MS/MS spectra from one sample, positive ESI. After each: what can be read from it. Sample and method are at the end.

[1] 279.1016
61.0320(8.5%) 80.9476(22.2%) 147.0968(11.0%) 147.1089(11.7%) 149.0235(8.6%) [C8H5O3+] 188.9547(9.9%) 210.9054(8.5%) 223.0753(47.5%) [C15H11O2+ (loss of C3H4O)] 244.1539(7.9%) 251.0704(100.0%) [C16H11O3+ (loss of C2H4)]
-> Ion formula probably C18H15O3+. Estimated probability 0.67. Eluted at 13.5 min.

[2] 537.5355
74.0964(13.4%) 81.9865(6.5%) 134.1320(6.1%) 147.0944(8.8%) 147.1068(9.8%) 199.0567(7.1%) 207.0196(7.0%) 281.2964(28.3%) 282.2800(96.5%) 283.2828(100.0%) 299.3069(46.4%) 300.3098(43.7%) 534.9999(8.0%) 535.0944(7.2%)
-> Ion formula C34H69N2O2+; adduct and structure open. This scan alone may not settle the call. Eluted at 13.6 min.

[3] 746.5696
108.0690(8.9%) 147.0990(12.3%) 147.1109(14.7%) 202.0777(3.9%) 238.9702(13.6%) 591.6950(14.3%) 606.5568(100.0%) [C35H77NO4P+]
-> Likely formula C41H80NO8P ([M+H]+, ion C41H81NO8P+). Class: Glycerophospholipids. Estimated probability 0.82. Eluted at 13.6 min.

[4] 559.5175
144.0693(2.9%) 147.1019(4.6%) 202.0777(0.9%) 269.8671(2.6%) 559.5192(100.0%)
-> Ion formula C34H68N2NaO2+; adduct and structure open. This ion alone may not settle the call. Eluted at 13.6 min.

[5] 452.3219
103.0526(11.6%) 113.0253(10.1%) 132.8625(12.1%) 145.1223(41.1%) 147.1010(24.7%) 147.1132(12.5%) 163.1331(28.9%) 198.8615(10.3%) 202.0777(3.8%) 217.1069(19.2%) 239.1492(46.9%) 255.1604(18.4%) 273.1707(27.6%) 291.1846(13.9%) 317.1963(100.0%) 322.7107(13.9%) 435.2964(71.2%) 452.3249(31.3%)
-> Ion formula probably C22H46NO8+. Eluted at 13.6 min.

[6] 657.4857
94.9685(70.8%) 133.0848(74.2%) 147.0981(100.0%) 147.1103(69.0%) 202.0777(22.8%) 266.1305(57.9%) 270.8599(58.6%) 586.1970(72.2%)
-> Ion formula C39H70KO5+; adduct and structure open. This ion alone may not settle the call. Some main peaks are unassigned, so the spectrum may be mixed. Eluted at 13.7 min.

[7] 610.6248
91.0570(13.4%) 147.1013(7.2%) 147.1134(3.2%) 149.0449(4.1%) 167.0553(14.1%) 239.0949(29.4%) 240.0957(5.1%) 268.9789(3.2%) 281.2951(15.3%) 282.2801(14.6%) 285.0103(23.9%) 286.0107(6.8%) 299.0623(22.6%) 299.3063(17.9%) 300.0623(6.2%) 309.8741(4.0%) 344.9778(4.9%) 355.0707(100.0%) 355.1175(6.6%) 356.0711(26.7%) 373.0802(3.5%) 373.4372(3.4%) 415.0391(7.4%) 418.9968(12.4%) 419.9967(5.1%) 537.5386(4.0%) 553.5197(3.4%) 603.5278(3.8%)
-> Reads as siloxane background ion. Estimated probability 0.95. Eluted at 13.7 min.

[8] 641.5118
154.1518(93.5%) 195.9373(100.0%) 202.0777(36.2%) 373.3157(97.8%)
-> Ion formula C39H70NaO5+; adduct and structure open. This ion alone may not settle the call. Some main peaks are unassigned, so the spectrum may be mixed. Eluted at 13.7 min.

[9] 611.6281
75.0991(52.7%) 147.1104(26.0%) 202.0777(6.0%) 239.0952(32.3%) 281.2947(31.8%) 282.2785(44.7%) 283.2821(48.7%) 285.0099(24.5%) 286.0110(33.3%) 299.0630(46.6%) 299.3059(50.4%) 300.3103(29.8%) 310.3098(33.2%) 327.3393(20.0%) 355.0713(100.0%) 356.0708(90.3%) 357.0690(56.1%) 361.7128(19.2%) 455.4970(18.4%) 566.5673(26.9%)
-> Reads as inorganic or metal-containing ion. This scan alone may not settle the call. Estimated probability 0.78. Eluted at 13.9 min.

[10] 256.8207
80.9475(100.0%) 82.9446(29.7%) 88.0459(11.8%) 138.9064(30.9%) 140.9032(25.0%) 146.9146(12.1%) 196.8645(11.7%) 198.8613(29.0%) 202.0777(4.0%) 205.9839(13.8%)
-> Reads as inorganic or metal-containing ion. Estimated probability 0.80. Eluted at 14.0 min.

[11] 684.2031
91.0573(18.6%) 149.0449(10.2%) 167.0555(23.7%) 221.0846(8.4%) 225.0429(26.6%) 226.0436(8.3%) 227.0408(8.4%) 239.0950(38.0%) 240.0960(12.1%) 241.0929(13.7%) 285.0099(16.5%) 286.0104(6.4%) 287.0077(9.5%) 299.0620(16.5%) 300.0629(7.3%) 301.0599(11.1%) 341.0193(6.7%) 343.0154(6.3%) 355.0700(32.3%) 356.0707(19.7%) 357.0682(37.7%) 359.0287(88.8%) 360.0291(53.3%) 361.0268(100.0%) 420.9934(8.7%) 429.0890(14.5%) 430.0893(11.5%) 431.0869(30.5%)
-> Reads as siloxane background ion. Estimated probability 0.95. Eluted at 14.1 min.

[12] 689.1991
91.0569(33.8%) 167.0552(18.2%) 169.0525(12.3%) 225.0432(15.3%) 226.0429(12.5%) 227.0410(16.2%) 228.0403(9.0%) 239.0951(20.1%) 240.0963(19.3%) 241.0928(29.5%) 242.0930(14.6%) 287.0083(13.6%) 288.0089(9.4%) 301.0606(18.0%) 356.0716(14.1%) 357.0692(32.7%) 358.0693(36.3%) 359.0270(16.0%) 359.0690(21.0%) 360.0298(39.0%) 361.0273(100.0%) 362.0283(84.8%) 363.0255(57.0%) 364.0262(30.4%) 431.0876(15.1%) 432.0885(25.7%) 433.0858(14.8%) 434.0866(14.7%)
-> Not annotated. Eluted at 14.2 min.

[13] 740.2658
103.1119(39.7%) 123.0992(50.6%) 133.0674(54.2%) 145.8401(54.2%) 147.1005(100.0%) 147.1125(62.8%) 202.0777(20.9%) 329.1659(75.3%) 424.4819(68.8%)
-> Low-mass fragments fit 147.1125 C6H15N2O2+, 103.1119 C6H15O+. Eluted at 14.2 min.

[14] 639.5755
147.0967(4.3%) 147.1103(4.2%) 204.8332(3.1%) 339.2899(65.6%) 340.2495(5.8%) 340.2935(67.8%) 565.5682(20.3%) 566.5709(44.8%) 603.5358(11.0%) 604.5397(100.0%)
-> Ion formula C39H76NO5+; adduct and structure open. The selected precursor is its M+1 isotope peak. Eluted at 14.4 min.

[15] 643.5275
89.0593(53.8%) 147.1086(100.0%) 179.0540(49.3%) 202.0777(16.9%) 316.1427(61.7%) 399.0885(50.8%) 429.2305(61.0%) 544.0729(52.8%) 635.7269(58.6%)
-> Ion formula C39H72NaO5+; adduct and structure open. This ion alone may not settle the call. Some main peaks are unassigned, so the spectrum may be mixed. Eluted at 14.4 min.

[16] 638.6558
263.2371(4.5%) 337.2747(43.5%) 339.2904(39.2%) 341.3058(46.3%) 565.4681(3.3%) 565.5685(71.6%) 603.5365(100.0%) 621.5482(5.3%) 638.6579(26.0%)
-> Reads as inorganic or metal-containing ion. This scan alone may not settle the call. Estimated probability 0.78. Eluted at 14.4 min.

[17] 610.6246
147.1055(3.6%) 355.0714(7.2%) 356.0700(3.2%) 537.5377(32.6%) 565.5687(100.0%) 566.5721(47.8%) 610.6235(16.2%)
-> Reads as inorganic or metal-containing ion. Estimated probability 0.80. Eluted at 14.4 min.

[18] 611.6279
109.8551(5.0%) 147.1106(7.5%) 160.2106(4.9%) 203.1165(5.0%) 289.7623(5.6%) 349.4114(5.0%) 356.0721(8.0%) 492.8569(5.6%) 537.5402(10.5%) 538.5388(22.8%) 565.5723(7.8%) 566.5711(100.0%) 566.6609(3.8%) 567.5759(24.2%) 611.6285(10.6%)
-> Reads as inorganic or metal-containing ion. Estimated probability 0.80. Eluted at 14.5 min.

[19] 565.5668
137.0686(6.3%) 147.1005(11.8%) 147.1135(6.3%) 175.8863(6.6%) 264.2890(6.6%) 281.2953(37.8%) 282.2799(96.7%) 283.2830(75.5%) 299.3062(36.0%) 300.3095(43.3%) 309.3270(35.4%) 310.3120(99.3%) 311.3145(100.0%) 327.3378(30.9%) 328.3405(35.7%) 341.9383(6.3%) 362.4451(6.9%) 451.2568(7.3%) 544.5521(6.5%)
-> Ion formula C36H73N2O2+; adduct and structure open. Eluted at 14.5 min.

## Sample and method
Instrument: Orbitrap ID-X
Study design: Lipidomics of the yeast Komagataella phaffii by reverse-phase LC-MS/MS and MSn on an Orbitrap ID-X. The data set serves lipid annotation using MS3 fragmentation; no experimental groups are compared.
This injection: method: reverse phase, positive mode, MS/MS without DDA, Orbitrap ID-X; run type: pooled QC
Study: Komagataella phaffii lipids RP IDX
Repository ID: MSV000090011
